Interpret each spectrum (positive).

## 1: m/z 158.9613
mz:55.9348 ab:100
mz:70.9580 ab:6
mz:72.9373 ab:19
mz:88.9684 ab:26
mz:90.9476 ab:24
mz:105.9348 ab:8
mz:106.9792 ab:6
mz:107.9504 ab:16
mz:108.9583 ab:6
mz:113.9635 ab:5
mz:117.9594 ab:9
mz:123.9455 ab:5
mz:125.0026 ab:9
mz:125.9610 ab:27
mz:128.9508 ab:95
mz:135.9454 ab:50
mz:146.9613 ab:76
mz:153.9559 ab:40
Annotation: Reads as inorganic or metal-containing ion. Estimated probability 0.80. Retention time: 248 s.

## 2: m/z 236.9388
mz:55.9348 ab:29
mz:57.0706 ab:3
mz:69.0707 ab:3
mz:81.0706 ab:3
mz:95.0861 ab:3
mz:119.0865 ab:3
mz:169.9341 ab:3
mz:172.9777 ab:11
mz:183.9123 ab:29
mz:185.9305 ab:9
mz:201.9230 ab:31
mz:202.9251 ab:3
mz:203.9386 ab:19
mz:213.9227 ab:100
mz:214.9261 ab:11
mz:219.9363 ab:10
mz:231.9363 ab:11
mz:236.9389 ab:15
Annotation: Reads as inorganic or metal-containing ion. Estimated probability 0.80. Retention time: 252 s.

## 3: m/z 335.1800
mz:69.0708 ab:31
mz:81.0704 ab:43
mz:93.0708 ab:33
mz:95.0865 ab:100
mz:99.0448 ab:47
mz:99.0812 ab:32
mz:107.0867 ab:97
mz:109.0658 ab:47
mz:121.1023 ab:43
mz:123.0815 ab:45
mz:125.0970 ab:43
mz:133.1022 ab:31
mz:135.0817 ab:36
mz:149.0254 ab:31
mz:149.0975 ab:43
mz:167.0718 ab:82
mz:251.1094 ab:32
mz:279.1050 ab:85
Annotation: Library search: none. No formula scored well. By mass alone: 133.1022 C10H13+, 125.0970 C8H13O+, 123.0815 C8H11O+, 121.1023 C9H13+, 109.0658 C7H9O+, 107.0867 C8H11+, 99.0812 C6H11O+, 99.0448 C5H7O2+, 95.0865 C7H11+, 93.0708 C7H9+, 81.0704 C6H9+, 69.0708 C5H9+. Retention time: 252 s.

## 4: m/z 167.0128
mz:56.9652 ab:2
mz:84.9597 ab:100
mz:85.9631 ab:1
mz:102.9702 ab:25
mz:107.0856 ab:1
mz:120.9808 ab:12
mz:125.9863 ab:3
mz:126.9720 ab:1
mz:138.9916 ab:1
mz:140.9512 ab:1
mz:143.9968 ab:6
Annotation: Reads as inorganic or metal-containing ion. Estimated probability 0.80. Retention time: 253 s.

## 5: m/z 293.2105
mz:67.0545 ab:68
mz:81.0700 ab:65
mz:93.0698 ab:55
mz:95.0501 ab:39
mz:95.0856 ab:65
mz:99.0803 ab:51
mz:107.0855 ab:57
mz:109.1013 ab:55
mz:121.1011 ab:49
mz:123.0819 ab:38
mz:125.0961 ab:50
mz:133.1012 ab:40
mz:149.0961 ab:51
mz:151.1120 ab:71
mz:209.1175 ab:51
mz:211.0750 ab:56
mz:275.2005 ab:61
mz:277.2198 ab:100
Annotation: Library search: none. No formula scored well. Mass differences fit H2O to 275.2005. By mass alone: 133.1012 C10H13+, 121.1011 C9H13+, 109.1013 C8H13+, 107.0855 C8H11+, 95.0856 C7H11+, 95.0501 C6H7O+, 93.0698 C7H9+, 81.0700 C6H9+, 67.0545 C5H7+. Retention time: 254 s.

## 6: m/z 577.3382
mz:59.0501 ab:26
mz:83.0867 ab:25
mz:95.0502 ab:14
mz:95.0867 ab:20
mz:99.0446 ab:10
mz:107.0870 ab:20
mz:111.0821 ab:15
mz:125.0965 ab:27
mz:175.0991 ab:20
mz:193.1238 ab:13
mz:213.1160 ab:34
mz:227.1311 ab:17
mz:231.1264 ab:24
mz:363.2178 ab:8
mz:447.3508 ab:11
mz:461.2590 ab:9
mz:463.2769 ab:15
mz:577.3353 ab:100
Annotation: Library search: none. No formula scored well. By mass alone: 95.0867 C7H11+, 95.0502 C6H7O+, 83.0867 C6H11+, 59.0501 C3H7O+. Retention time: 254 s.

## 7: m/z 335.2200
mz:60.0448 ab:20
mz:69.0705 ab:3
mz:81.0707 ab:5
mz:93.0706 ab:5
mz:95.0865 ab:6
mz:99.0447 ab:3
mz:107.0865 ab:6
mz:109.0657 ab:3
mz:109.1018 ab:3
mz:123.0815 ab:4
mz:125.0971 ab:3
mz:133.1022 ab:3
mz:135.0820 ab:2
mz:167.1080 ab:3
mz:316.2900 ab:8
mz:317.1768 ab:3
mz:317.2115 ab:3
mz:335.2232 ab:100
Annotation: Composition C20H31O4+; not identified further. Estimated probability 1.00. Retention time: 256 s.
Annotated peaks: m/z 335.2232 C20H31O4+ (precursor); m/z 317.2115 C20H29O3+ (H2O lost); m/z 133.1022 C10H13+; m/z 125.0971 C8H13O+; m/z 123.0815 C8H11O+; m/z 109.1018 C8H13+; m/z 109.0657 C7H9O+; m/z 107.0865 C8H11+; m/z 99.0447 C5H7O2+; m/z 95.0865 C7H11+; m/z 93.0706 C7H9+; m/z 81.0707 C6H9+; m/z 69.0705 C5H9+

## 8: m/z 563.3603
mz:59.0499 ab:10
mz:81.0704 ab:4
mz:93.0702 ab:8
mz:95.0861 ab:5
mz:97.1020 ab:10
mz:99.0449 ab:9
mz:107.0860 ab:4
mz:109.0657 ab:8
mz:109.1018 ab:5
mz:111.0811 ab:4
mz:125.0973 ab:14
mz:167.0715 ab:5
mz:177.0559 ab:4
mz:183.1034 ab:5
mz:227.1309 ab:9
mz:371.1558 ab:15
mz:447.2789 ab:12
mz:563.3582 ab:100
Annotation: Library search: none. No formula scored well. By mass alone: 125.0973 C8H13O+, 111.0811 C7H11O+, 109.1018 C8H13+, 109.0657 C7H9O+, 107.0860 C8H11+, 99.0449 C5H7O2+, 97.1020 C7H13+, 95.0861 C7H11+, 93.0702 C7H9+, 81.0704 C6H9+, 59.0499 C3H7O+. Retention time: 258 s.

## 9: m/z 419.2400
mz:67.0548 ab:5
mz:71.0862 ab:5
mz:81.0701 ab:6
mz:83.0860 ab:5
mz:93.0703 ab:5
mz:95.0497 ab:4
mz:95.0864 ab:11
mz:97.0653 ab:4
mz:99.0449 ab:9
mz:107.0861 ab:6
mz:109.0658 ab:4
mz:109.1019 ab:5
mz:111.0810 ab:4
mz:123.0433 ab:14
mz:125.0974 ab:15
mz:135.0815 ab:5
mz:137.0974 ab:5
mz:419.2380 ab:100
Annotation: C22H36NaO6+; most likely C22H36O6 as [M+Na]+. No structure assigned. Estimated probability 0.73. Retention time: 260 s.
Annotated peaks: m/z 419.2380 C22H36NaO6+ (precursor); m/z 135.0815 C9H11O+; m/z 123.0433 C7H7O2+; m/z 111.0810 C7H11O+; m/z 109.1019 C8H13+; m/z 109.0658 C7H9O+; m/z 107.0861 C8H11+; m/z 99.0449 C5H7O2+; m/z 97.0653 C6H9O+; m/z 95.0864 C7H11+; m/z 95.0497 C6H7O+; m/z 93.0703 C7H9+; m/z 83.0860 C6H11+; m/z 81.0701 C6H9+; m/z 71.0862 C5H11+; m/z 67.0548 C5H7+

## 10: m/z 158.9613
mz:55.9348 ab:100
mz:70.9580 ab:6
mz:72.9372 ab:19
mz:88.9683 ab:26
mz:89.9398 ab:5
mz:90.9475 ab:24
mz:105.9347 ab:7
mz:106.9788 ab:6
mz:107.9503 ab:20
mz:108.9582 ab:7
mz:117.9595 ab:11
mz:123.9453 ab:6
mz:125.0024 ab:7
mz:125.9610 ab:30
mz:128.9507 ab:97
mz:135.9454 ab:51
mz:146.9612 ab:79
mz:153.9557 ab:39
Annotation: Reads as inorganic or metal-containing ion. Estimated probability 0.80. Retention time: 260 s.

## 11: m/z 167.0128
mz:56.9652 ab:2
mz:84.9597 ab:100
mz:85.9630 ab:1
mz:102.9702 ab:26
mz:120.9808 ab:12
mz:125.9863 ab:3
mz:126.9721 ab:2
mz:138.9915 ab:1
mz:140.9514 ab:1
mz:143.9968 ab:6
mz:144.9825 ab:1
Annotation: Reads as inorganic or metal-containing ion. Estimated probability 0.80. Retention time: 264 s.

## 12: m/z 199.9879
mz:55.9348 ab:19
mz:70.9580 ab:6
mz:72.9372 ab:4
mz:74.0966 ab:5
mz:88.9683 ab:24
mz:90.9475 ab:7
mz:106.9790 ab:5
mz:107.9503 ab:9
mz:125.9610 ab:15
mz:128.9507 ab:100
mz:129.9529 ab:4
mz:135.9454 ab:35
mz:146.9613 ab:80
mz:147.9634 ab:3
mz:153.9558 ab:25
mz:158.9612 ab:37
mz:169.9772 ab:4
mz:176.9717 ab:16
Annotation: Reads as inorganic or metal-containing ion. Estimated probability 0.80. Retention time: 265 s.

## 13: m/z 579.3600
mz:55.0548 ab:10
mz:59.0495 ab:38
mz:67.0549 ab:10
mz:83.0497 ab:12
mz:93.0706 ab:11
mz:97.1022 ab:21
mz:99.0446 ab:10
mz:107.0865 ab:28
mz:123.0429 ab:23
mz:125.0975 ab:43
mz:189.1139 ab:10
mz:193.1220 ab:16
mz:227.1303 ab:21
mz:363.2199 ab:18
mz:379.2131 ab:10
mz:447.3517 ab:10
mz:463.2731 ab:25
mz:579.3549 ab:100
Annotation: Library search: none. No formula scored well. By mass alone: 107.0865 C8H11+, 99.0446 C5H7O2+, 97.1022 C7H13+, 93.0706 C7H9+, 67.0549 C5H7+, 59.0495 C3H7O+, 55.0548 C4H7+. Retention time: 266 s.

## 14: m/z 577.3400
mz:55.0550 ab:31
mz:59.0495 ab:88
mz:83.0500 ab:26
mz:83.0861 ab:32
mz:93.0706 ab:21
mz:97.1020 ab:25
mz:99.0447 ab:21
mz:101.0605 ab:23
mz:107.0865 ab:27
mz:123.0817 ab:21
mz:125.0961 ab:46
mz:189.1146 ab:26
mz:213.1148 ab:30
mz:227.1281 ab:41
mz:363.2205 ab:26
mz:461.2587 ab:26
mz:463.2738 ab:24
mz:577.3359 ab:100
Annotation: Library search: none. No formula scored well. By mass alone: 107.0865 C8H11+, 101.0605 C5H9O2+, 99.0447 C5H7O2+, 97.1020 C7H13+, 93.0706 C7H9+, 83.0861 C6H11+, 83.0500 C5H7O+, 59.0495 C3H7O+, 55.0550 C4H7+. Retention time: 266 s.

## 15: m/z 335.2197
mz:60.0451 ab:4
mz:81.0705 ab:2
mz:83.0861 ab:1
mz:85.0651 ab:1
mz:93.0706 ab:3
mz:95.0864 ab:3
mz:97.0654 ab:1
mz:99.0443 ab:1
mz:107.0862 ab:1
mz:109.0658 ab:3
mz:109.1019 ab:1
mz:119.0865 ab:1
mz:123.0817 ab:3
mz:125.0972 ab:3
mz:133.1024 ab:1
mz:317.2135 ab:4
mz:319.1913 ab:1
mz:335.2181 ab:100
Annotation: Best ion formula, uncertain: C18H32NaO4+. Estimated probability 0.56. Retention time: 266 s.
Annotated peaks: m/z 335.2181 C18H32NaO4+ (precursor); m/z 133.1024 C10H13+; m/z 125.0972 C8H13O+; m/z 119.0865 C9H11+; m/z 109.1019 C8H13+; m/z 109.0658 C7H9O+; m/z 107.0862 C8H11+; m/z 99.0443 C5H7O2+; m/z 97.0654 C6H9O+; m/z 95.0864 C7H11+; m/z 93.0706 C7H9+; m/z 85.0651 C5H9O+; m/z 83.0861 C6H11+; m/z 81.0705 C6H9+

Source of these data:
Source: Homo sapiens
Instrument: Q Exactive
Preparation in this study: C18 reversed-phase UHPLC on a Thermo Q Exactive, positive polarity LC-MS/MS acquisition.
Run details: material: feces; method: C18 RP-UHPLC, positive mode, Q Exactive
Study: ONR HumanStudy
Tags: Sleep
Accession: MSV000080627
